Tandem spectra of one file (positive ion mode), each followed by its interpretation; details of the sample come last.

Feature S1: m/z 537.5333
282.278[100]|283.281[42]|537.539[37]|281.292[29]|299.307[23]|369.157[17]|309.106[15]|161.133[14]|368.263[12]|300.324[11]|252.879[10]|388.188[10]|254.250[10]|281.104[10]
Tentatively N-[2-(hexadecanoylamino)ethyl]hexadecanamide, CCCCCCCCCCCCCCCC(=O)NCCNC(=O)CCCCCCCCCCCCCCC or a related isomer (C34H68N2O2, [M+H]+). Class: Fatty Acyls. A better scan would help confirm this. tR 8.8 min.
Chance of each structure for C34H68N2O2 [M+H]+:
- N-[2-(hexadecanoylamino)ethyl]hexadecanamide, CCCCCCCCCCCCCCCC(=O)NCCNC(=O)CCCCCCCCCCCCCCC: 0.59
- something else: 0.41
Assigned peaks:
- 161.133 = C12H17+
- 254.250 = C16H32NO+
- 282.278 = C18H36NO+
- 299.307 = C18H39N2O+
- 300.324 = C19H42NO+
- 537.539 = precursor

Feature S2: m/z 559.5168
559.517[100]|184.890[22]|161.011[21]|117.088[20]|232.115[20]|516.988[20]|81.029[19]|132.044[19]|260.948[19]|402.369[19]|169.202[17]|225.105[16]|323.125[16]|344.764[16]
Ion formula probably C34H68N2NaO2+. Another ion of the same compound would help confirm this. tR 8.9 min.

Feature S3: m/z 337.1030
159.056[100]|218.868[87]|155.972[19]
Ion formula probably C18H18NaO5+. Another ion of the same compound would help confirm this. tR 8.9 min.

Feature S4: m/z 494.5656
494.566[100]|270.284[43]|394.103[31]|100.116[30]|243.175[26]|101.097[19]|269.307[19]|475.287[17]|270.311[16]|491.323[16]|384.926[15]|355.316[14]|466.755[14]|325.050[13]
Ion formula probably C34H72N+. A better scan would help confirm this. Some main peaks are unassigned, so the spectrum may be mixed. tR 9.1 min.

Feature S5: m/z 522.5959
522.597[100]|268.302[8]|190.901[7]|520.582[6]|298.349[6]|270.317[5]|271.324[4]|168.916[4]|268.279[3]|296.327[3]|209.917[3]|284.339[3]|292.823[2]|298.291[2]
Ion formula probably C36H76N+. tR 9.4 min.

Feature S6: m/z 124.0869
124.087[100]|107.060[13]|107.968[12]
Ion C6H10N3+, likely [M+H]+ of C6H9N3; structure open. A better scan would help confirm this. tR 9.7 min.
Chance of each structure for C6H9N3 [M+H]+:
- N'-pyridin-4-ylmethanediamine, NCNc1ccncc1: 0.09
- 1,2,4,5-tetrahydropyrazolo[1,5-a]pyrazine, C1=CN2NCC=C2CN1: 0.05
- 6-methyl-1,4-diazepin-6-amine, CC1(N)C=NC=CN=C1: 0.04
- something else: 0.82
Assigned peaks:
- 107.060 = C6H7N2+ (NH3 lost)
- 124.087 = precursor

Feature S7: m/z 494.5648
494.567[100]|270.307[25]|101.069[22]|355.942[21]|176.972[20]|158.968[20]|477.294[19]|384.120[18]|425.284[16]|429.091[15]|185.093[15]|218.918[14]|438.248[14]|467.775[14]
Ion formula probably C34H72N+. A better scan would help confirm this. Some main peaks are unassigned, so the spectrum may be mixed. tR 9.8 min.

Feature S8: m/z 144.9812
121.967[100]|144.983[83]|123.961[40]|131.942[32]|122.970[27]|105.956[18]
Ion formula probably C5H2N2NaS+. A better scan would help confirm this. Some main peaks are unassigned, so the spectrum may be mixed. tR 9.9 min.

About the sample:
Species: Homo sapiens
MS platform: maXis
Preparation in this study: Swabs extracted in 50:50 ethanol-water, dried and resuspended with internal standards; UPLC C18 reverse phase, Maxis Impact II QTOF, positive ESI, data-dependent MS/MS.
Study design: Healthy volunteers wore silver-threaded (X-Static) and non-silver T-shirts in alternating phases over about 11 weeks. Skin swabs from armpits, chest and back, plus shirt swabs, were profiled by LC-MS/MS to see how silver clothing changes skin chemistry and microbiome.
Clinical group: healthy
Method: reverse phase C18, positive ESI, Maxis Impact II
Time: Week 8
Material: skin swab, lower back
Project: Lululemon clothes study
Repository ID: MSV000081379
